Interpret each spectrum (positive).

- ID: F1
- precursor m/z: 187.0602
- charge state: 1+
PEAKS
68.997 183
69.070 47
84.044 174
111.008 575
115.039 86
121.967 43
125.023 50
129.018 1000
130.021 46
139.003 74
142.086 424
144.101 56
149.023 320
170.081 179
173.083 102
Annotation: Low-mass fragments fit 115.039 C5H7O3+, 111.008 C5H3O3+, 84.044 C4H6NO+. Commonly read as 84.044 (glutamate or glutamine fragment), though other structures fit. Formula: undetermined. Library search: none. Retention 106 s.

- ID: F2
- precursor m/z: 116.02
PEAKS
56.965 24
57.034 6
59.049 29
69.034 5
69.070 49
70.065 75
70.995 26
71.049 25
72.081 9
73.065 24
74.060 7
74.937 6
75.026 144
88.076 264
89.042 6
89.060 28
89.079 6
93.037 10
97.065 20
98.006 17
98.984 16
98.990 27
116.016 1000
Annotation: Formula: undetermined. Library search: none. Retention 107 s.

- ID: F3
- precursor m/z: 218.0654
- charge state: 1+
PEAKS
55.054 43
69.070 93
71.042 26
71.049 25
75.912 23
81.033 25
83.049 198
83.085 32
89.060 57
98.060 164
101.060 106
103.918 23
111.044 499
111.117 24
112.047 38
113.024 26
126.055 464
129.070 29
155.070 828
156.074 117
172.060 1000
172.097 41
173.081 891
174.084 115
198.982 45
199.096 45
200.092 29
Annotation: Low-mass fragments fit 89.060 C4H9O2+. Formula: undetermined. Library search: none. Retention 108 s.

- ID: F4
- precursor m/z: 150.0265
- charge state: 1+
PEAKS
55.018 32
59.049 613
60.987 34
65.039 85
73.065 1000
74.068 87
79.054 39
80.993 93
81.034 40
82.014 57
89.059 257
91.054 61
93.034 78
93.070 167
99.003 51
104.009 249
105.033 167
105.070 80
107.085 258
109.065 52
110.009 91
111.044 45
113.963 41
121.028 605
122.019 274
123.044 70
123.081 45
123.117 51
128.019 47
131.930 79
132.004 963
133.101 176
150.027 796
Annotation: Best ion formula, uncertain: C8H5O3+. The selected precursor is its M+1 isotope peak. Retention 108 s.

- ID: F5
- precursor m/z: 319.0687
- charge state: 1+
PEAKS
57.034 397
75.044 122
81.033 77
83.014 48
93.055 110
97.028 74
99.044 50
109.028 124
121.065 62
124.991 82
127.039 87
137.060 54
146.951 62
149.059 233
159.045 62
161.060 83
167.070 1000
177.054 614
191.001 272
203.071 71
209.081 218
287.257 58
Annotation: Low-mass fragments fit 93.055 C3H9O3+, 75.044 C3H7O2+, 57.034 C3H5O+. Formula: undetermined. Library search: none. Retention 110 s.

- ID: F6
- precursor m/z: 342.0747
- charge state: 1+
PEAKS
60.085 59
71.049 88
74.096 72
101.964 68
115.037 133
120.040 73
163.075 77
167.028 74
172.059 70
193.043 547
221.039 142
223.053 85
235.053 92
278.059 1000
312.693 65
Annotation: Low-mass fragments fit 74.096 C4H12N+. Formula: undetermined. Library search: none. Retention 110 s.

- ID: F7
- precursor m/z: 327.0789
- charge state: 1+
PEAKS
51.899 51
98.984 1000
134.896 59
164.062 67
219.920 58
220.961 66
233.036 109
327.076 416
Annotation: Formula: undetermined. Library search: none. Retention 112 s.

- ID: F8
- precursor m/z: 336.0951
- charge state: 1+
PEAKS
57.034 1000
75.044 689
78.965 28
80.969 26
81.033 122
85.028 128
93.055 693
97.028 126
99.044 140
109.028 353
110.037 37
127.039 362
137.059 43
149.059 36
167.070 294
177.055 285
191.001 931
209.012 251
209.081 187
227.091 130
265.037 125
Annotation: Low-mass fragments fit 93.055 C3H9O3+, 85.028 C4H5O2+, 75.044 C3H7O2+, 57.034 C3H5O+. Formula: undetermined. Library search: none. Retention 114 s.

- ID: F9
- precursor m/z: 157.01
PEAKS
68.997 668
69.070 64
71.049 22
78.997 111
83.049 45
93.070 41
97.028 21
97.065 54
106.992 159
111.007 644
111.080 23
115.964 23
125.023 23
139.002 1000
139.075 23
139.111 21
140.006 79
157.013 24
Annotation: Formula: undetermined. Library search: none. Retention 116 s.

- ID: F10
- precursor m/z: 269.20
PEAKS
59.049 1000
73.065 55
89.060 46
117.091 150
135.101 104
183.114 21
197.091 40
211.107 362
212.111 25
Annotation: Low-mass fragments fit 59.049 C3H7O+. Formula: undetermined. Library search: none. Retention 117 s.

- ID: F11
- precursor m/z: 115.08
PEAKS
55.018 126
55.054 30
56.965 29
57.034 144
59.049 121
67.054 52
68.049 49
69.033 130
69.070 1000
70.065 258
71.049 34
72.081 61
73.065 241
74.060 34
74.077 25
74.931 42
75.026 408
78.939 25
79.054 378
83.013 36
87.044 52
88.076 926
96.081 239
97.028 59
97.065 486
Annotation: Formula: undetermined. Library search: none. Retention 119 s.

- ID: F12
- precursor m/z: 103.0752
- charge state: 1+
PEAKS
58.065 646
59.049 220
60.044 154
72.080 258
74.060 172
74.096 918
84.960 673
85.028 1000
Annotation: Low-mass fragments fit 74.060 C3H8NO+, 60.044 C2H6NO+, 59.049 C3H7O+, 58.065 C3H8N+. Formula: undetermined. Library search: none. Retention 121 s.

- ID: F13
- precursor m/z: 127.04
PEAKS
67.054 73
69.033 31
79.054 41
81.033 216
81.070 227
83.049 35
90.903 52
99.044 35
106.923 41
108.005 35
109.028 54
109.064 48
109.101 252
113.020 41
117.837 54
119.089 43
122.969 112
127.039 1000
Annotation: Low-mass fragments fit 79.054 C6H7+, 67.054 C5H7+. Formula: undetermined. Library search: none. Retention 121 s.

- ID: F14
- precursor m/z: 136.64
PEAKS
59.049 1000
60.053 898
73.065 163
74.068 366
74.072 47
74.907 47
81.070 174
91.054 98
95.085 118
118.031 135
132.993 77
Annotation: Formula: undetermined. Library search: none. Retention 122 s.

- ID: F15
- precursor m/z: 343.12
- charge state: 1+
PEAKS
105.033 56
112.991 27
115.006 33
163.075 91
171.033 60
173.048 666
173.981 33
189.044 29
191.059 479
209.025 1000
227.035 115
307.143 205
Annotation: Formula: undetermined. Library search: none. Retention 122 s.

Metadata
Organisms in the study include: Bacteria, Fungi
Instrument: Q Exactive Plus
Extract: 50% methanol soak
Material: wood shavings extract
Method: reverse phase LC-MS/MS, Q Exactive Plus
Dataset: Chemical composition of material extractives influences microbial growth and dynamics on wetted wood materials
MassIVE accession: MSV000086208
